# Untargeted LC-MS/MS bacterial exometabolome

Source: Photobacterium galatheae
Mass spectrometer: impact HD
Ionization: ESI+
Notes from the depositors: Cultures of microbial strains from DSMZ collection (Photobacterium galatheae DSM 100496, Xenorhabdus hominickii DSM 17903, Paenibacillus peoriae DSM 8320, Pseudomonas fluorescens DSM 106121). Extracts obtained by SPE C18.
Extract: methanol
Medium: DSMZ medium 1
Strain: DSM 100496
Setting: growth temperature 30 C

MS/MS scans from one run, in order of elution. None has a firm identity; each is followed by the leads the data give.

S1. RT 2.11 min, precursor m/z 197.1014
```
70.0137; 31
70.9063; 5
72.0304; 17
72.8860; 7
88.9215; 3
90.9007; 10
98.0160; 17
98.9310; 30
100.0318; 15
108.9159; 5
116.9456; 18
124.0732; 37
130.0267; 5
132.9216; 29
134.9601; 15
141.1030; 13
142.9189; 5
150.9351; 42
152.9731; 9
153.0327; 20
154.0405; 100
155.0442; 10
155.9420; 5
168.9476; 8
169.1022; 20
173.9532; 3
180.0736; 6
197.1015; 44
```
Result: No confident formula. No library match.

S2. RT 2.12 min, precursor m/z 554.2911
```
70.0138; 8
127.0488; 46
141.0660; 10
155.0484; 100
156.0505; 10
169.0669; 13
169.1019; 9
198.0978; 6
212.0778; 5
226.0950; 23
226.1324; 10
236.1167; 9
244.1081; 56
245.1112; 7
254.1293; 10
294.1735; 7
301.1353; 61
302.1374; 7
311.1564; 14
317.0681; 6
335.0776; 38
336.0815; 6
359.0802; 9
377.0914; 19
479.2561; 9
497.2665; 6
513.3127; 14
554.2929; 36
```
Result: Fragments with one fitting formula: 169.1019 C13H13+. No confident formula. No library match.

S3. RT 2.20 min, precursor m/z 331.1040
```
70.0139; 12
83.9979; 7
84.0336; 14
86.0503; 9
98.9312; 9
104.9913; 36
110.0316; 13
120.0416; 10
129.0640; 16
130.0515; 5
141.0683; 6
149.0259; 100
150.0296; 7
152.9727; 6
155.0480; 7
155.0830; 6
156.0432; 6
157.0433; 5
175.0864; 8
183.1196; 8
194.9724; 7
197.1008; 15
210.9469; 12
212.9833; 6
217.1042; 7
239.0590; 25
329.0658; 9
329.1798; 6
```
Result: Tentative composition C14H19O9+. A better scan would help confirm this. Some main peaks are unassigned, so the spectrum may be mixed.

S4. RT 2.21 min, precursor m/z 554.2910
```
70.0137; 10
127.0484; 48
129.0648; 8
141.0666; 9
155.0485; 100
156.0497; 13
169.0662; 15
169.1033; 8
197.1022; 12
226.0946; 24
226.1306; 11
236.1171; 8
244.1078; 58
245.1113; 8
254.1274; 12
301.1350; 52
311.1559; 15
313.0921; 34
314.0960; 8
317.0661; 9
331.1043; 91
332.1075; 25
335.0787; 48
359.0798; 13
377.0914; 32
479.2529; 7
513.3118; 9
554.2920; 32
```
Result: No confident formula. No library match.

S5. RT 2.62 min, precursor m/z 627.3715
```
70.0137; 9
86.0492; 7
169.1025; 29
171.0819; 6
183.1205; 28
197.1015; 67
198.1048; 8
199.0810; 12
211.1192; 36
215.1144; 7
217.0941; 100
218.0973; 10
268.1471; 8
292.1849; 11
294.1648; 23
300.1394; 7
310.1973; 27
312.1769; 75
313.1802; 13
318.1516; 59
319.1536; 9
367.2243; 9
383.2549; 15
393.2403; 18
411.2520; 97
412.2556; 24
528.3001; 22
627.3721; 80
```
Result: No confident formula. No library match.

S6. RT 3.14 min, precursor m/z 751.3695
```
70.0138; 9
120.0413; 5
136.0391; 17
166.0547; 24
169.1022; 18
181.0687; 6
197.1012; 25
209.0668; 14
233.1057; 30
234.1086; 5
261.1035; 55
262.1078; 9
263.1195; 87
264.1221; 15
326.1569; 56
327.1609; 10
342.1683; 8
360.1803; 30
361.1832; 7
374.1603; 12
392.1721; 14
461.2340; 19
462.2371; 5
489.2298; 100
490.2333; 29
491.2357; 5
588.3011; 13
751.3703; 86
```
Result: Fragments with one fitting formula: 169.1022 C13H13+. Candidate ion formulas, none certain: C37H55N2O14+ (92% of fragment height). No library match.

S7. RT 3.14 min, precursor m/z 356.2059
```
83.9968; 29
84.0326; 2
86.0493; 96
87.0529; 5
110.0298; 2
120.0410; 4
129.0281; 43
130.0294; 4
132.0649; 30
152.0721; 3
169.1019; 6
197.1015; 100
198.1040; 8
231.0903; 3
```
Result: Fragments with one fitting formula: 169.1019 C13H13+, 132.0649 C5H10NO3+. No confident formula. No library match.

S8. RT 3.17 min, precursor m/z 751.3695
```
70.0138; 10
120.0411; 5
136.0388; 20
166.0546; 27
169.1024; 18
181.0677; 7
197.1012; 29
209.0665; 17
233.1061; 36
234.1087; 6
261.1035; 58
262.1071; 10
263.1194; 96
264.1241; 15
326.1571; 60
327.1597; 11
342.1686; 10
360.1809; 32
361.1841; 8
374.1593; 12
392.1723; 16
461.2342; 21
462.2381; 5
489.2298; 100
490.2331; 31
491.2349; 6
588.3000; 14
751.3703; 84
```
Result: Candidate ion formulas, none certain: C37H55N2O14+ (92% of fragment height). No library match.

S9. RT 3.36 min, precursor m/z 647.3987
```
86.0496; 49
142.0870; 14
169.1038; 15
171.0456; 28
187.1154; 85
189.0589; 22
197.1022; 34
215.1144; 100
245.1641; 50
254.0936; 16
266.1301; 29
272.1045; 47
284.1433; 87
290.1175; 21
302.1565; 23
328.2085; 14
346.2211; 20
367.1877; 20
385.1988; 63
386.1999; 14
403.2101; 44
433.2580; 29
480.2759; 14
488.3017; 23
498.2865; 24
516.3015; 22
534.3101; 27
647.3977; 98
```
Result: No confident formula. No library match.

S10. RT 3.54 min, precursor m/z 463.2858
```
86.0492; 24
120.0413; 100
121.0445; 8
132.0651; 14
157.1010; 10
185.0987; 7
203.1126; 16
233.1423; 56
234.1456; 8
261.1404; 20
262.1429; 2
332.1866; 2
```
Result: Fragments with one fitting formula: 157.1010 C12H13+, 132.0651 C5H10NO3+. No confident formula. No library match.

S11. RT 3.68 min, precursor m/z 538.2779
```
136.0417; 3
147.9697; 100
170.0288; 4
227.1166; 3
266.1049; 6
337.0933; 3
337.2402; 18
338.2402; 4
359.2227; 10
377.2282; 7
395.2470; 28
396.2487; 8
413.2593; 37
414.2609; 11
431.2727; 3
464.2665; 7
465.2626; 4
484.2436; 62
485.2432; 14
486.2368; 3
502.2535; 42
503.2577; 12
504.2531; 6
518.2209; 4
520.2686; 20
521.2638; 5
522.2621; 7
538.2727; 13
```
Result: Mass differences fit H2O to 520.2686, 2 H2O to 502.2535, 3 H2O to 484.2436. No confident formula. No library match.

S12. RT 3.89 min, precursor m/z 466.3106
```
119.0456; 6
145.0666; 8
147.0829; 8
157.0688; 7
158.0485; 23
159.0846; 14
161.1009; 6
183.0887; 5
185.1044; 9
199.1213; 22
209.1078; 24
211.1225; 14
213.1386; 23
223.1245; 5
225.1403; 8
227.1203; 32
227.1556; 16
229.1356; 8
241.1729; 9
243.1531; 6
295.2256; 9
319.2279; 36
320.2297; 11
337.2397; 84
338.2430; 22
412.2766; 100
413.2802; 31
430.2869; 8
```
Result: Mass differences fit 3 H2O to 412.2766. Candidate ion formulas, none certain: C25H44N3O3S+ (100% of fragment height). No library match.

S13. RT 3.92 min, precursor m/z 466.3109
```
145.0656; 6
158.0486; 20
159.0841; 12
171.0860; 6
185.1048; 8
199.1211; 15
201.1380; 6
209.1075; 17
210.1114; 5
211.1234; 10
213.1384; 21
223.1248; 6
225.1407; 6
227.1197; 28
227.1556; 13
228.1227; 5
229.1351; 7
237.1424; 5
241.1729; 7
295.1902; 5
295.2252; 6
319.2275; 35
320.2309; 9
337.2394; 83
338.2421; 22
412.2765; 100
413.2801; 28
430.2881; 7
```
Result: Mass differences fit 3 H2O to 412.2765. Candidate ion formulas, none certain: C25H44N3O3S+ (97% of fragment height). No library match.

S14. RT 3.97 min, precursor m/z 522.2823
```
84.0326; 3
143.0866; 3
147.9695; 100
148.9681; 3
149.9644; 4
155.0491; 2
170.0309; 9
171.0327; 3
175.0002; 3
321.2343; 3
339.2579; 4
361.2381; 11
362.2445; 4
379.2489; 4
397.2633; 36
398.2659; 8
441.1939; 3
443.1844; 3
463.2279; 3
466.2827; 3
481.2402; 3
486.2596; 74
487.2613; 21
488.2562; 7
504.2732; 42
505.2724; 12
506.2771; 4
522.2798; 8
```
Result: Mass differences fit H2O to 504.2732, 2 H2O to 486.2596. No confident formula. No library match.

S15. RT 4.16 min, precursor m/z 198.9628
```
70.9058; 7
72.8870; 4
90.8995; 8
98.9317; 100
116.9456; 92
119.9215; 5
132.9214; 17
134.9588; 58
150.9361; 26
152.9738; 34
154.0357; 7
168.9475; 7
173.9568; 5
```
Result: Reads as inorganic or metal-containing ion.

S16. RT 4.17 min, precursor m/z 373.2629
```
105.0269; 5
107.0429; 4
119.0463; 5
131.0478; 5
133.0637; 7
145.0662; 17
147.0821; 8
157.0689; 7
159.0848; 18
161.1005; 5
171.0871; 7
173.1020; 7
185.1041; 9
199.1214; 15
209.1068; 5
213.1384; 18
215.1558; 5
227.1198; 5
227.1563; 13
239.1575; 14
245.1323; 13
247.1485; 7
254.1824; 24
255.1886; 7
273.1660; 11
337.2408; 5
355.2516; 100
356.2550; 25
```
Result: Mass differences fit H2O to 355.2516. Fragments with one fitting formula: 173.1020 C6H13N4O2+. No confident formula. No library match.

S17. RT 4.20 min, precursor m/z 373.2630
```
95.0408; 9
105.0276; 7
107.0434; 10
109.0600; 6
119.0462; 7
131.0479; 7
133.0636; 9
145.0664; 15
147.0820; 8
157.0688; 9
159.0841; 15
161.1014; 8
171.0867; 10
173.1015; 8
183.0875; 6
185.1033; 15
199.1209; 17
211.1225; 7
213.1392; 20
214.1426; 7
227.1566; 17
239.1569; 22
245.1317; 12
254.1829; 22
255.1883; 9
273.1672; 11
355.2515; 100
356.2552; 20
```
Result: Mass differences fit H2O to 355.2515. Fragments with one fitting formula: 171.0867 C6H11N4O2+. No confident formula. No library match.

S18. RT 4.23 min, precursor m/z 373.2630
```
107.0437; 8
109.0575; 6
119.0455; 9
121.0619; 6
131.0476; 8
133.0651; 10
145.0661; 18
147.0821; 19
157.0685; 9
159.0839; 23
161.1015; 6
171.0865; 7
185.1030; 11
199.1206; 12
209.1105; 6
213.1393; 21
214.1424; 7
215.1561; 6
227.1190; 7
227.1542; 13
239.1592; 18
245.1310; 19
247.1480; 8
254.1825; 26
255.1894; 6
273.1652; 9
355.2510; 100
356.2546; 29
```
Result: Mass differences fit H2O to 355.2510. Fragments with one fitting formula: 171.0865 C6H11N4O2+. No confident formula. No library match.

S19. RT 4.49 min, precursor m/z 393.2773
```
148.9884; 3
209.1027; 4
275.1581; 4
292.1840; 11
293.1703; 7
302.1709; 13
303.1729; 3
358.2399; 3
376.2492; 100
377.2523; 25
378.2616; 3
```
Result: Mass differences fit NH3 to 376.2492. Candidate ion formulas, none certain: C22H37N2O4+ (51% of fragment height). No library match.
